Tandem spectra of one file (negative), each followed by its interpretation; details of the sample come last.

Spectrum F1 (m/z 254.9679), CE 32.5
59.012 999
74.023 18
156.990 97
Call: Likely salt cluster ion: C6H9O6K2-. This scan alone may not settle the call. Confidence 0.95. Elutes at 20 s.

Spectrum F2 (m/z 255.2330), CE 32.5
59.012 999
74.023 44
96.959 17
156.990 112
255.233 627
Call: Ion C16H31O2-, likely [M-H]- of C16H32O2; structure open. Much of the strong signal is not assigned to this ion. The spectrum may be mixed. Elutes at 20 s.

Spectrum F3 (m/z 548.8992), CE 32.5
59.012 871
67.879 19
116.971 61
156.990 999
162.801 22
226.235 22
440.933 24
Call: Likely salt cluster ion: C6H12O18P2Na5-. Confidence 0.90. Elutes at 20 s.

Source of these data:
Species: Homo sapiens
Mass spectrometer: Thermo Q Exactive Orbitrap
Sample metadata: extract: methanol; clinical group: MSUD after liver transplant; material: whole blood; method: reversed-phase C18, negative mode; sample source: Whole blood; chromatography: Reversed phase; Phenomenex Kinetex C18 (30 x 2.1mm,1.7um)
Project: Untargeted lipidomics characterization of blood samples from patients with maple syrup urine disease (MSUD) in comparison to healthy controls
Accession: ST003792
